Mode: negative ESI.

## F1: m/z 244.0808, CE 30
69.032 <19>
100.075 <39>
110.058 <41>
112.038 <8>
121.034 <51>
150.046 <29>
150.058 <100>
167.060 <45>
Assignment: Composition C10H14NO6-; not identified further. A better scan would help confirm this. Much of the strong signal is not assigned to this ion. Observed at 322 s.

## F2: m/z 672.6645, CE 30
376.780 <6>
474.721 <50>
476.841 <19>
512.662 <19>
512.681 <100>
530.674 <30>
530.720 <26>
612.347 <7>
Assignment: Reads as inorganic or metal-containing ion. A better scan would help confirm this. Estimated probability 0.70. Observed at 323 s.

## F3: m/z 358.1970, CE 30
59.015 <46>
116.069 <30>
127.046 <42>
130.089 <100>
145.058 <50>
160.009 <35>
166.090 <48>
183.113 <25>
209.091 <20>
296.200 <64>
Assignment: Composition C16H28N3O6-; not identified further. A better scan would help confirm this. Much of the strong signal is not assigned to this ion. Observed at 323 s.

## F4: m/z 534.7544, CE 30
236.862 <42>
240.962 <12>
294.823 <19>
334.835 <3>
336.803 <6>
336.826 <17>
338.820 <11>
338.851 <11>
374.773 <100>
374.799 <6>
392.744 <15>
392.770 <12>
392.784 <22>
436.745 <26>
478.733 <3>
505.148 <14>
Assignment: Reads as inorganic or metal-containing ion. Estimated probability 0.80. Observed at 323 s.

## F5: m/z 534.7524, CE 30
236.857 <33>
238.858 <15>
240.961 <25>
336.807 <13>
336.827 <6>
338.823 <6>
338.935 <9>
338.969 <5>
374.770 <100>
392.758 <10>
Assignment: Reads as inorganic or metal-containing ion. Estimated probability 0.80. Observed at 324 s.

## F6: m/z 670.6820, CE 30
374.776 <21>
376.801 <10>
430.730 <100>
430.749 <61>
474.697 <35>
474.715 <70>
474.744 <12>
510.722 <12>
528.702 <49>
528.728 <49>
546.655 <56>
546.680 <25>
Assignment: Reads as inorganic or metal-containing ion. A better scan would help confirm this. Estimated probability 0.78. The spectrum may be mixed. Observed at 324 s.

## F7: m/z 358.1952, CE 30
59.015 <43> = C2H3O2-
116.070 <100> = C5H10NO2-
166.082 <31> = C4H12N3O4-
166.092 <42>
180.098 <16> = C5H14N3O4-
180.108 <32>
185.159 <22>
229.152 <18>
296.197 <14> = C15H26N3O3-
Assignment: Tentatively Glu-Val-Leu, CC(C)CC(NC(=O)C(NC(=O)C(N)CCC(=O)O)C(C)C)C(=O)O or a related isomer (C16H29N3O6, [M-H]-). A better scan would help confirm this. Estimated probability 0.51. Observed at 324 s.
Chance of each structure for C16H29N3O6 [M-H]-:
- Glu-Val-Leu, CC(C)CC(NC(=O)C(NC(=O)C(N)CCC(=O)O)C(C)C)C(=O)O, p=0.09
- Glu-Val-Ile, CCC(C)C(NC(=O)C(NC(=O)C(N)CCC(=O)O)C(C)C)C(=O)O, p=0.07
- something else, p=0.84

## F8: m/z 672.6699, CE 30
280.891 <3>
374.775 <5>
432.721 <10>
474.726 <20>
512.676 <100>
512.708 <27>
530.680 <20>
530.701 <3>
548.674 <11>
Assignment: Reads as inorganic or metal-containing ion. Estimated probability 0.80. Observed at 324 s.

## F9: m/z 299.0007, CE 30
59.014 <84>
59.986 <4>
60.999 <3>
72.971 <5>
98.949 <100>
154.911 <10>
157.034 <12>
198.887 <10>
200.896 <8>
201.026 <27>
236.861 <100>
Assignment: Low-mass fragments fit 59.014 C2H3O2-. The spectrum may be mixed. Observed at 325 s.

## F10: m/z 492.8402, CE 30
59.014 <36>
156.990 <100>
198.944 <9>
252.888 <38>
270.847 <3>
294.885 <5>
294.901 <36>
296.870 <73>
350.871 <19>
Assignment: Reads as inorganic or metal-containing ion. Estimated probability 0.80. Observed at 325 s.

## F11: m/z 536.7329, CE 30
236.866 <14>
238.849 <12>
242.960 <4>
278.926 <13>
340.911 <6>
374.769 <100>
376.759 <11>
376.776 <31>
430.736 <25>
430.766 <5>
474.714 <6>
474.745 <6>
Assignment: Reads as inorganic or metal-containing ion. A better scan would help confirm this. Estimated probability 0.76. Observed at 326 s.

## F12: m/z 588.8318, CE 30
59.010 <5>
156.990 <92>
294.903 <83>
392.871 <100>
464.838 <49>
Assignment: Reads as inorganic or metal-containing ion. Estimated probability 0.80. Observed at 326 s.

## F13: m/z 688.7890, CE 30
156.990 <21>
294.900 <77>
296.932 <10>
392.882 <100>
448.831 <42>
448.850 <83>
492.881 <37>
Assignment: Reads as inorganic or metal-containing ion. A better scan would help confirm this. Estimated probability 0.73. Observed at 326 s.

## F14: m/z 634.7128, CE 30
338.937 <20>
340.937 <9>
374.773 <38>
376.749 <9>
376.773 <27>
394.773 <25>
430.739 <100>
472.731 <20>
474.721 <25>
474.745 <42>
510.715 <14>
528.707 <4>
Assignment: Reads as inorganic or metal-containing ion. Estimated probability 0.80. Observed at 328 s.

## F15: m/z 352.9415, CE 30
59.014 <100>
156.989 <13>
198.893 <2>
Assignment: Probably not a sample metabolite as such: salt cluster ion, C6H12O10PK2-. Estimated probability 0.96. The spectrum may be mixed. Observed at 328 s.

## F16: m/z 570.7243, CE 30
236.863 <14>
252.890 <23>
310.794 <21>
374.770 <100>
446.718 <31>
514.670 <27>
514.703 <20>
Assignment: Reads as inorganic or metal-containing ion. A better scan would help confirm this. Estimated probability 0.78. Observed at 328 s.

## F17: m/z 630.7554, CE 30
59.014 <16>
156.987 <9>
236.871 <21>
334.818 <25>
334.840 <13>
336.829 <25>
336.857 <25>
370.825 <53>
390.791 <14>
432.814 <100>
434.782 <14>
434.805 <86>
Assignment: Reads as inorganic or metal-containing ion. A better scan would help confirm this. Estimated probability 0.78. Observed at 328 s.

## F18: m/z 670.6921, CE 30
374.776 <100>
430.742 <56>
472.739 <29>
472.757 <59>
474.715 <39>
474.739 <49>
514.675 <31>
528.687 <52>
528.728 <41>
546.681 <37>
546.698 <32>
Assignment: Reads as inorganic or metal-containing ion. A better scan would help confirm this. Estimated probability 0.74. Observed at 328 s.

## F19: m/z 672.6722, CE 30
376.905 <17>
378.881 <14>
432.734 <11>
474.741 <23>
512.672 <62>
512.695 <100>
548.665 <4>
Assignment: Reads as inorganic or metal-containing ion. A better scan would help confirm this. Estimated probability 0.78. Observed at 328 s.

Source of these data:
Study organism: Galaxea fascicularis, Clavularia inflata
MS platform: ABI Sciex 6600 TripleTOF
Preparation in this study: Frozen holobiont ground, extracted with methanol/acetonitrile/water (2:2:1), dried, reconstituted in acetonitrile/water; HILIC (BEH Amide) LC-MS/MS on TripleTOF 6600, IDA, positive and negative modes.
This injection: treatment: control (27 °C); time: 72 h; material: whole coral holobiont; method: HILIC, negative mode
Study: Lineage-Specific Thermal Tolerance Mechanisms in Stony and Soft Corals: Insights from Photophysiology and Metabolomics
